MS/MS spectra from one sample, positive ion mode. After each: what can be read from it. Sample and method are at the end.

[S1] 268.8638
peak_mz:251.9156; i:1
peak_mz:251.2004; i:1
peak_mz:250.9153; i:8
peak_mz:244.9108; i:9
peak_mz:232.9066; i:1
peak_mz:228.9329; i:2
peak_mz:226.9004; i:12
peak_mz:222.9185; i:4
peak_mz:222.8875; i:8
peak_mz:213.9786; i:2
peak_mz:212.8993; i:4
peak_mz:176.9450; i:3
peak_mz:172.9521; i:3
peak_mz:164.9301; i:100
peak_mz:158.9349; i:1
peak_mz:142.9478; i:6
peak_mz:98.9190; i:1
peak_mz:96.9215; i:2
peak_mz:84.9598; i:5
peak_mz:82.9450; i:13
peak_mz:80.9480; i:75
Likely inorganic or metal-containing ion. Estimated probability 0.65. Observed at 16 s.

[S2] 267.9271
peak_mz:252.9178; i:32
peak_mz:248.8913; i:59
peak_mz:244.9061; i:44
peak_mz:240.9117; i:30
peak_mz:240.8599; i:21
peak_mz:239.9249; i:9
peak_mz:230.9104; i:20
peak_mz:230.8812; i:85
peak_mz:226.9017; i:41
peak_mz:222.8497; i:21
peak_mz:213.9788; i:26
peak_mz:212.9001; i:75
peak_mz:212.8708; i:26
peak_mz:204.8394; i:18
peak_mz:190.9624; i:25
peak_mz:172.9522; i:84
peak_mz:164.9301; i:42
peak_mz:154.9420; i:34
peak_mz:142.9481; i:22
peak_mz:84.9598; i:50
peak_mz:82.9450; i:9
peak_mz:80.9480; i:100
Likely inorganic or metal-containing ion. Estimated probability 0.65. Observed at 17 s.

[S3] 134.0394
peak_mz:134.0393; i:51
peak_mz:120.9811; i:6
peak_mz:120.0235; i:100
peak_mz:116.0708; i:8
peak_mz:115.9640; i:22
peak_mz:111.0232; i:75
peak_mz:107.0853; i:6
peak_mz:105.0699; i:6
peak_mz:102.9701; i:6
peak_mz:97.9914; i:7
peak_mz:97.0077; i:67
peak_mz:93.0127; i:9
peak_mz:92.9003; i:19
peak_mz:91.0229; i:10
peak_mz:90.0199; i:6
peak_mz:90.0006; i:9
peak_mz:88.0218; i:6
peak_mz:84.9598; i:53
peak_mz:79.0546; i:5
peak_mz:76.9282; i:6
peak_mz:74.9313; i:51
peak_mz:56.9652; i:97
Unknown. Observed at 26 s.

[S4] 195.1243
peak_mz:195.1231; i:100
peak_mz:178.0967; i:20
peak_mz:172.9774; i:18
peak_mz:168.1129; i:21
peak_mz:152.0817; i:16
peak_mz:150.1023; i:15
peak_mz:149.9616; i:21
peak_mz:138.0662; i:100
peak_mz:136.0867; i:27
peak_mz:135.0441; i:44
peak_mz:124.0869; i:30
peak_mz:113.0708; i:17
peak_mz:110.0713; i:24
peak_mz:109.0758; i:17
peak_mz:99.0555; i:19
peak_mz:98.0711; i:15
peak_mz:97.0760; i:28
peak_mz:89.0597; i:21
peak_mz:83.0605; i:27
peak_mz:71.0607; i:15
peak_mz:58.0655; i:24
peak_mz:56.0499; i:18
Ion formula probably C9H15N4O+. This spectrum alone may not be enough to confirm it. Estimated probability 0.77. Observed at 3 s.
Ranked candidates for C9H14N4O [M+H]+: 0.14 N#CCCN(CCC#N)CCC(N)=O (in silico); 0.86 something else
Fragment ions: 56.0499 C3H6N+; 58.0655 C3H8N+; 71.0607 C3H7N2+; 83.0605 C4H7N2+; 97.0760 C5H9N2+; 98.0711 C4H8N3+; 99.0555 C4H7N2O+; 109.0758 C6H9N2+; 110.0713 C5H8N3+; 113.0708 C5H9N2O+; 124.0869 C6H10N3+; 136.0867 C7H10N3+; 138.0662 C6H8N3O+; 150.1023 C8H12N3+; 152.0817 C7H10N3O+; 168.1129 C8H14N3O+; 178.0967 C9H12N3O+; 195.1231 C9H15N4O+ precursor

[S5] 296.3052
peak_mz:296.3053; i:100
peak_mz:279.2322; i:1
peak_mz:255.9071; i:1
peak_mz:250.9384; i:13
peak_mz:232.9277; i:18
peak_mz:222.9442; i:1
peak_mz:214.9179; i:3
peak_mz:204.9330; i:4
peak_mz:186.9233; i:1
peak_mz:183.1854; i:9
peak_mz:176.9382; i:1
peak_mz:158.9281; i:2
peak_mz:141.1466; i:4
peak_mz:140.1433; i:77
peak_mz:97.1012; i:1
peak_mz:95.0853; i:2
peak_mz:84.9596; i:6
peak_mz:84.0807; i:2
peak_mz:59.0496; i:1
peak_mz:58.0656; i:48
Ion formula probably C18H38N3+. Estimated probability 0.68. Observed at 29 s.
Fragment ions: 58.0656 C3H8N+; 140.1433 C9H18N+; 183.1854 C11H23N2+; 296.3053 C18H38N3+ precursor

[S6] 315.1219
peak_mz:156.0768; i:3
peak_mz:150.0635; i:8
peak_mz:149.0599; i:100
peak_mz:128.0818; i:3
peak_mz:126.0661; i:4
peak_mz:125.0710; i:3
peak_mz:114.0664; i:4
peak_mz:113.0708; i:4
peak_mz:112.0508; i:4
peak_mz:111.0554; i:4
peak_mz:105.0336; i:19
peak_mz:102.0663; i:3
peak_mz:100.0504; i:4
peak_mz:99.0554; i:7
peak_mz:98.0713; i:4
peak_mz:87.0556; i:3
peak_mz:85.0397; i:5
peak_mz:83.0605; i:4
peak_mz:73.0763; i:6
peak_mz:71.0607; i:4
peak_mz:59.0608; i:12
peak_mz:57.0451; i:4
Unassigned. Observed at 2 s.

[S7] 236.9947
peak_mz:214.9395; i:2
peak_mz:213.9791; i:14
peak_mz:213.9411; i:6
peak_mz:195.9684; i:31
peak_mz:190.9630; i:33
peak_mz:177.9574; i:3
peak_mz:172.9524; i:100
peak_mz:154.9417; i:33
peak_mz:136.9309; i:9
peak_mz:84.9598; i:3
Likely inorganic or metal-containing ion. Estimated probability 0.65. Observed at 19 s.

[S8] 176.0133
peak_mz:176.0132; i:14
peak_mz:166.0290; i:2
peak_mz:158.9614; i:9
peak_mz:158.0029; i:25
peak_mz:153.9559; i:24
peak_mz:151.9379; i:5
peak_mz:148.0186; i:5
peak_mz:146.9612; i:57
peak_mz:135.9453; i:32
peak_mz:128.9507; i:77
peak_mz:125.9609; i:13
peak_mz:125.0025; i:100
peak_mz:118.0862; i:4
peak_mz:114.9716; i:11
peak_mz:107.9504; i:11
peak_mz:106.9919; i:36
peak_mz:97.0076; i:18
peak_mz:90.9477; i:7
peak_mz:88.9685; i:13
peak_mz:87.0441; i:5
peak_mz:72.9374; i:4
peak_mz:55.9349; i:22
Precursor loses H2O to 158.0029, C5H8 to 107.9504. Observed at 91 s.

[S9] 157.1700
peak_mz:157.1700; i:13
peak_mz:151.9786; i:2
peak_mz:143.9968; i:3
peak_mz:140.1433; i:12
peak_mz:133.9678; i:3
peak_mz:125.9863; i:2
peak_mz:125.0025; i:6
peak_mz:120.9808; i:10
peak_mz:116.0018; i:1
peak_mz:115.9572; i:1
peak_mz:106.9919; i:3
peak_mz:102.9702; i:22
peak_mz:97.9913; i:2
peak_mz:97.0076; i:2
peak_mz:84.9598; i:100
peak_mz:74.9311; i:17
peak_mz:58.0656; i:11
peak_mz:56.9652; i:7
Ion formula C9H21N2+; adduct and structure open. Some main peaks are unassigned, so the spectrum may be mixed. Observed at 17 s.

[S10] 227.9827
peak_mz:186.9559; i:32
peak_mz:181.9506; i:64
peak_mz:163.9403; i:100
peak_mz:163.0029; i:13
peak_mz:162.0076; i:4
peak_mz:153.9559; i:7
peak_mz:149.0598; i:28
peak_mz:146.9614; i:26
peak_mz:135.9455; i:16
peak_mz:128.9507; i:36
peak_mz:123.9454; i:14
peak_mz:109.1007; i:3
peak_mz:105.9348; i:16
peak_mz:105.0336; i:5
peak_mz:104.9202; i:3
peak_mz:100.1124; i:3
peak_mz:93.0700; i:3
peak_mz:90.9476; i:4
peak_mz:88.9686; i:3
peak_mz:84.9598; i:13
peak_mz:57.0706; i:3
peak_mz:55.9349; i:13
Likely inorganic or metal-containing ion. Estimated probability 0.80. Observed at 106 s.

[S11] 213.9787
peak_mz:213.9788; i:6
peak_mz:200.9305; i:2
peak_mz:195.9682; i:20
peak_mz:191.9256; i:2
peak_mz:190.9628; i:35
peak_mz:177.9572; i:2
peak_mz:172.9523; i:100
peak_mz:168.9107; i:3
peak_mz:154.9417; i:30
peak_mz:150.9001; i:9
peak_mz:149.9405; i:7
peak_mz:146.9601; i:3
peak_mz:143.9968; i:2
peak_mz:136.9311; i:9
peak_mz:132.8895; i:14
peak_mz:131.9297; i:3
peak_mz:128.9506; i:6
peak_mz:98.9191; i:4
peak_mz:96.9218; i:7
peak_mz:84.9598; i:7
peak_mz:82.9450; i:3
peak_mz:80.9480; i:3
Likely inorganic or metal-containing ion. Estimated probability 0.80. Observed at 16 s.

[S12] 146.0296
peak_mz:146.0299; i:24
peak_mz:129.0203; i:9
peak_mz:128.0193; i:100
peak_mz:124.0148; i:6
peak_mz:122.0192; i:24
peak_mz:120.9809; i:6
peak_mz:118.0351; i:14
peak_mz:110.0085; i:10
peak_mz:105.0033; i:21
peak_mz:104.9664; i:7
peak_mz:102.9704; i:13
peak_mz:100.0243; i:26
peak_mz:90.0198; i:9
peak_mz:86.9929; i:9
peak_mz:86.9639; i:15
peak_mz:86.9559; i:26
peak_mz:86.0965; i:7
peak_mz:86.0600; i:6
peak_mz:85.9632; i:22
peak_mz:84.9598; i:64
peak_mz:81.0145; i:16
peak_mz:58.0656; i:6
Precursor loses H2O to 128.0193, CO to 118.0351, CH2O2 to 100.0243, C3H9N to 86.9559. Observed at 15 s.

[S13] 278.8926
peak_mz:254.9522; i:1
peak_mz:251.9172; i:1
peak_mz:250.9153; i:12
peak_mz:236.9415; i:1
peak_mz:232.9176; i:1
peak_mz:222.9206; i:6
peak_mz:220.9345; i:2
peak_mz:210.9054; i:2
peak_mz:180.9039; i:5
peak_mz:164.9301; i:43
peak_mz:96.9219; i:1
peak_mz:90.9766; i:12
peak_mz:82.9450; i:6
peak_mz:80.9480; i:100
Likely inorganic or metal-containing ion. Estimated probability 0.80. Observed at 15 s.

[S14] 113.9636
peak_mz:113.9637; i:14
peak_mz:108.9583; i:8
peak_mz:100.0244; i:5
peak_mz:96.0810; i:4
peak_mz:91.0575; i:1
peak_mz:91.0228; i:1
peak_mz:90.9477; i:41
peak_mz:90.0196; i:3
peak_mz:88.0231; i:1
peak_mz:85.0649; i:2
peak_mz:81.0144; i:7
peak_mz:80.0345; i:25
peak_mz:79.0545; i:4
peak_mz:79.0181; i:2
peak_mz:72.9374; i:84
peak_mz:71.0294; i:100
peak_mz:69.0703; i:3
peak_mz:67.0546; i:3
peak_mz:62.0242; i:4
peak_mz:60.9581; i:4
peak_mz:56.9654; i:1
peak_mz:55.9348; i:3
Likely iron adduct ion: FeC2H4NO+. This scan alone may not settle the call. Estimated probability 0.95. Observed at 91 s.

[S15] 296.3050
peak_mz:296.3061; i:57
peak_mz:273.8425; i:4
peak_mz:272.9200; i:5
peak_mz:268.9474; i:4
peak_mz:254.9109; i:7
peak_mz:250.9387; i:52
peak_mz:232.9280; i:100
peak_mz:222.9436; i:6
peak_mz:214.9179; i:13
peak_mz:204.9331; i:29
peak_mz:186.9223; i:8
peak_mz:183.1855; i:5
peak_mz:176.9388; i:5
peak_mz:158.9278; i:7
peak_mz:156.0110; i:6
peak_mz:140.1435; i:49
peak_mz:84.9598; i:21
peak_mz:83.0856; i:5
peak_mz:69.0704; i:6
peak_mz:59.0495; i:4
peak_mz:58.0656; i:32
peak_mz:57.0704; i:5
Unassigned. Observed at 56 s.

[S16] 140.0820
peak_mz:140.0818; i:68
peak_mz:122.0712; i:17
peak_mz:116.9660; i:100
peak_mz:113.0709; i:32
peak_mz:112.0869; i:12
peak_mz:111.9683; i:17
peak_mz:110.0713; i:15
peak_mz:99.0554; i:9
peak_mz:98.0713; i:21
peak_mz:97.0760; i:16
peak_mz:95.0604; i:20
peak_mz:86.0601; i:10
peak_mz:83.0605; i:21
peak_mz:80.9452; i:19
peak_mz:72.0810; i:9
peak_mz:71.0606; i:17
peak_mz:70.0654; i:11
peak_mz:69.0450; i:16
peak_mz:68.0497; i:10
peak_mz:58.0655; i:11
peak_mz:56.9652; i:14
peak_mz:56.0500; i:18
C6H10N3O+; most likely C6H9N3O as [M+H]+. No structure assigned. Estimated probability 0.85. Observed at 3 s.
Ranked candidates for C6H9N3O [M+H]+: 0.21 histidinal, NC(C=O)Cc1c[nH]cn1; 0.04 2-[cyanomethyl(2-hydroxyethyl)amino]acetonitrile, N#CCN(CC#N)CCO; 0.75 something else
Fragment ions: 56.0500 C3H6N+; 58.0655 C3H8N+; 68.0497 C4H6N+; 69.0450 C3H5N2+; 70.0654 C4H8N+; 71.0606 C3H7N2+; 72.0810 C4H10N+; 83.0605 C4H7N2+; 86.0601 C4H8NO+; 95.0604 C5H7N2+; 97.0760 C5H9N2+; 98.0713 C4H8N3+; 99.0554 C4H7N2O+; 110.0713 C5H8N3+; 112.0869 C5H10N3+; 113.0709 C5H9N2O+; 122.0712 C6H8N3+; 140.0818 C6H10N3O+ precursor

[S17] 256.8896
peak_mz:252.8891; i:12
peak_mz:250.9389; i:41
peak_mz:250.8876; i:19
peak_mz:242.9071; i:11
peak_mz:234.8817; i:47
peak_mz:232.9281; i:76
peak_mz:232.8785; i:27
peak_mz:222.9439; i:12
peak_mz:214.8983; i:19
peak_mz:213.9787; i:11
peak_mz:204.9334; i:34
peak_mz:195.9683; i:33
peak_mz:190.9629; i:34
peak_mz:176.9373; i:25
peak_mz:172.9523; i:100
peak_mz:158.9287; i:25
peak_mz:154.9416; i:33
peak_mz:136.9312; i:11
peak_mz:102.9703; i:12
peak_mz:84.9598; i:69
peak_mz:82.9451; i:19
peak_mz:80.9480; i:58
Likely inorganic or metal-containing ion. Estimated probability 0.65. Observed at 17 s.

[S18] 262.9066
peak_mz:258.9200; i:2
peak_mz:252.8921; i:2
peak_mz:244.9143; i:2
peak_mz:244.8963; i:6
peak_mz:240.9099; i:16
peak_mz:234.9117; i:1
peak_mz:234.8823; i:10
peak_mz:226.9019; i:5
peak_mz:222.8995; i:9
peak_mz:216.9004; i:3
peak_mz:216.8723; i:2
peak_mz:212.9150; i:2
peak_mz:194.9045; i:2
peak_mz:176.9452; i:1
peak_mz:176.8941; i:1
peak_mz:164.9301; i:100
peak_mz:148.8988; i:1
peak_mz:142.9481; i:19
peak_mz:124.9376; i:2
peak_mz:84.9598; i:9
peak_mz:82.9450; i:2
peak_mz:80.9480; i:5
Likely inorganic or metal-containing ion. Estimated probability 0.80. Observed at 16 s.

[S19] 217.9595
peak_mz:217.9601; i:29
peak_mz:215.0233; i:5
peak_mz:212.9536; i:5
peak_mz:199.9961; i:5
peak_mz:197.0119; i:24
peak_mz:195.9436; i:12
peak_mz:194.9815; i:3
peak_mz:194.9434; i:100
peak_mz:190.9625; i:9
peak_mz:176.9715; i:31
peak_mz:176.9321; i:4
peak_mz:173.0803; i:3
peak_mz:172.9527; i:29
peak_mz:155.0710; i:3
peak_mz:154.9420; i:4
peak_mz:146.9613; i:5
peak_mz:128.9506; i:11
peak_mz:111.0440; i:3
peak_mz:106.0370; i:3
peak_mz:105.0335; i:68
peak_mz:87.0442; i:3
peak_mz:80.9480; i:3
Likely inorganic or metal-containing ion. Estimated probability 0.80. Observed at 83 s.

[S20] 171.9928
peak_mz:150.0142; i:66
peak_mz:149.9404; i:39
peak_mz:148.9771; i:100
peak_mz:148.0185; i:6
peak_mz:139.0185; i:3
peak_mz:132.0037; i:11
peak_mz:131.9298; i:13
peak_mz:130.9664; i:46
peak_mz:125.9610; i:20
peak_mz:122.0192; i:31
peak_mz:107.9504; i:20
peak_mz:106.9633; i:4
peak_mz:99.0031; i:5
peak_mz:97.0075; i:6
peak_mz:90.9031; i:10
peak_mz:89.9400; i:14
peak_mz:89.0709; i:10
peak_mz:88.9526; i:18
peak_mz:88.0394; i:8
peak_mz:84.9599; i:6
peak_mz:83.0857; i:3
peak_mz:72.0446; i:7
Likely inorganic or metal-containing ion. Estimated probability 0.80. Observed at 93 s.

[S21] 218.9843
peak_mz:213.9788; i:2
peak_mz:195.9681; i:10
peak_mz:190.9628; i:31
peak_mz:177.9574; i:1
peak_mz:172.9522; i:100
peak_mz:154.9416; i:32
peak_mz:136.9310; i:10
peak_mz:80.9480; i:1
Likely inorganic or metal-containing ion. Estimated probability 0.80. Observed at 16 s.

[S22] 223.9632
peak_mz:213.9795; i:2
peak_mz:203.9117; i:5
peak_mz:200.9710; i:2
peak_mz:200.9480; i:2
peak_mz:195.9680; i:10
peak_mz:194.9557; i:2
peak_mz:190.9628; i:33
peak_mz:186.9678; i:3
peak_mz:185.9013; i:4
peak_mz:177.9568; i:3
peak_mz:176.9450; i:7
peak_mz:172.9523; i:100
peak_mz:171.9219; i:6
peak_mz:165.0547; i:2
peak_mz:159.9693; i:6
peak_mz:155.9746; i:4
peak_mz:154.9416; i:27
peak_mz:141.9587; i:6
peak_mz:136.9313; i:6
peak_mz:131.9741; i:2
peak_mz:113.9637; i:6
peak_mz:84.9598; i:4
Likely inorganic or metal-containing ion. Estimated probability 0.80. Observed at 18 s.

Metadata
Source: Leptospira
Instrument: Q Exactive
Preparation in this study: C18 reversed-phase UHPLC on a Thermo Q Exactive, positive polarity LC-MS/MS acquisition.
Method: C18 RP-UHPLC Q Exactive positive mode
